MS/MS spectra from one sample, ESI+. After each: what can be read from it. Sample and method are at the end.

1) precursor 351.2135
strong (>30%): 235.094 [C11H16NaO4+] 351.214 [precursor]
weak (<5%): 91.914 103.005 126.894 178.129 287.104 293.134 333.203 [C18H30NaO4+ loss of H2O]
Call: Ion C18H32NaO5+, likely [M+Na]+ of C18H32O5; structure open. This scan alone may not settle the call. Retention time: 214 s.

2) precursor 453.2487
strong (>30%): 329.173 [C18H23N3O3+•] 453.248 [precursor]
medium (5-30%): 89.060 135.112 [C5H15N2O2+] 185.141 286.154 [C16H20N3O2+] 328.166 [C20H24O4+•] 351.972 368.115 372.299
Call: Ion formula C25H33N4O4+; adduct and structure open. This scan alone may not settle the call. Retention time: 214 s.

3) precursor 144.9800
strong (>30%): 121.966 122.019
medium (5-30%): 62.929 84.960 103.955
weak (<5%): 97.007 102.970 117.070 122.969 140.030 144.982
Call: Reads as inorganic or metal-containing ion. Retention time: 214 s.

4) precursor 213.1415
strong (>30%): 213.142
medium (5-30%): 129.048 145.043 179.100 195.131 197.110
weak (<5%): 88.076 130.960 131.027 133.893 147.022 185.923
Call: Precursor loses H2O to 195.131. Retention time: 216 s.

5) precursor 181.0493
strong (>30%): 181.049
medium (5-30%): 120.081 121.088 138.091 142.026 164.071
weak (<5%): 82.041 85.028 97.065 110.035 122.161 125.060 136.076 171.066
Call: Fragments with one fitting formula: 97.065 C6H9O+, 85.028 C4H5O2+. Retention time: 222 s.

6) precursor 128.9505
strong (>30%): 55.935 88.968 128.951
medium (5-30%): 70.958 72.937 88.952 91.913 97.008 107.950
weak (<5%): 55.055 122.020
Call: Reads as inorganic or metal-containing ion. Retention time: 229 s.

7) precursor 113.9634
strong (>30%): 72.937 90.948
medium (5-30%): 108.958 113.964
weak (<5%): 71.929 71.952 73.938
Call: Reads as iron adduct ion (FeC2H4NO+). Retention time: 230 s.

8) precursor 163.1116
strong (>30%): 93.070 [C7H9+ loss of C4H6O] 107.085 [C8H11+ loss of C3H4O] 113.964 145.101 [C11H13+ loss of H2O] 163.112 [precursor]
medium (5-30%): 72.937 79.054 [C6H7+ loss of C5H8O] 105.070 [C8H9+ loss of C3H6O] 107.049 [C7H7O+ loss of C4H8] 117.070 [C9H9+ loss of C2H6O] 119.085 [C9H11+ loss of C2H4O] 131.974 135.117 [C10H15+ loss of CO] 140.030
Call: Ion formula C11H15O+; adduct and structure open. Retention time: 234 s.

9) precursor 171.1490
strong (>30%): 72.045 [C3H6NO+ loss of C6H13N] 89.071 [C3H9N2O+ loss of C6H10] 121.958 148.978 171.149 [precursor]
medium (5-30%): 55.894 59.977 83.086 [C6H11+ loss of C3H8N2O] 121.870 130.966 148.967 156.093
Call: Ion C9H19N2O+, likely [M+H]+ of C9H18N2O; structure open. Retention time: 237 s.
Ranked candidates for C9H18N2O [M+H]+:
  3-Cyclohexyl-1,1-dimethylurea, CN(C)C(=O)NC1CCCCC1 (24%)
  none of these (76%)

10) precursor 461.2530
strong (>30%): 71.049 [C4H7O+] 99.044 [C5H7O2+] 247.169 [C16H23O2+]
medium (5-30%): 59.050 [C3H7O+] 69.070 [C5H9+] 159.117 [C12H15+] 171.116 [C13H15+] 183.117 [C14H15+] 187.112 [C13H15O+] 187.148 [C14H19+] 205.122 [C13H17O2+] 225.127 [C16H17O+] 229.159 [C16H21O+] 407.221 [C26H31O4+ loss of 3 H2O]
Call: Ion C26H37O7+, likely [M+H]+ of C26H36O7; structure open. Retention time: 239 s.

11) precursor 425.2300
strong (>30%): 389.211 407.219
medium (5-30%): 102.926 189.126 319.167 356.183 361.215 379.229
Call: Precursor loses H2O to 407.219, CH2O2 + H2O to 361.215. Retention time: 239 s.

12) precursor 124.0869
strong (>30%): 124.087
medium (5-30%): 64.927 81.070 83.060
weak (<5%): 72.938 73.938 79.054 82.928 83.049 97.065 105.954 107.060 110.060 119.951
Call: Ion formula C6H10N3+; adduct and structure open. This scan alone may not settle the call. Retention time: 241 s.

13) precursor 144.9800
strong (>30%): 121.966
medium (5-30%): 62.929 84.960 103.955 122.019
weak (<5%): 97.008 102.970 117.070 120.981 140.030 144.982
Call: Reads as inorganic or metal-containing ion. Retention time: 245 s.

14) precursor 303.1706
strong (>30%): 180.102 [C10H14NO2+]
medium (5-30%): 124.076 [C7H10NO+] 212.852 214.026 243.150 [C15H19N2O+ loss of C2H4O2] 303.168 [precursor]
weak (<5%): 50.025
Call: Ion C17H23N2O3+, likely [M+H]+ of C17H22N2O3; structure open. Likely class: Tetrapyrroles and derivatives. Retention time: 245 s.
Ranked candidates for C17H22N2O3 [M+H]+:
  CCC1=C(C)C(=O)NC1=Cc1[nH]c(C)c(CCC(=O)O)c1C (17%)
  CCC1=C(C)C(=O)NC1=Cc1[nH]c(C)c(CC(=O)OC)c1C (4%)
  C=CC1=C(C)C(Cc2[nH]cc(CCC(=O)OC)c2C)NC1=O (4%)
  none of these (75%)

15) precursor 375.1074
strong (>30%): 345.061 [C17H13O8+ loss of C2H6] 375.107 [precursor]
medium (5-30%): 287.708 313.125 355.062 360.083 [C18H16O8+•]
Call: Ion C19H19O8+, likely [M+H]+ of C19H18O8; structure open. Retention time: 245 s.
Ranked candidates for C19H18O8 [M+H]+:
  Ternatin, COc1cc(-c2oc3c(OC)c(OC)cc(O)c3c(=O)c2OC)ccc1O (30%)
  8-Methoxycirsilineol, COc1cc(-c2cc(=O)c3c(O)c(OC)c(OC)c(OC)c3o2)ccc1O (6%)
  none of these (64%)

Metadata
Organism: Homo sapiens
Instrument: Q Exactive
Material: stool
Extract: ethanol-water (9:1)
Treatment: sleep restriction/sleep loss
Time: visit 1
Method: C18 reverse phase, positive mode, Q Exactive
Study: ONR Primary - Stool
Tags: metabolomics, GNPS, Humans, Sleep
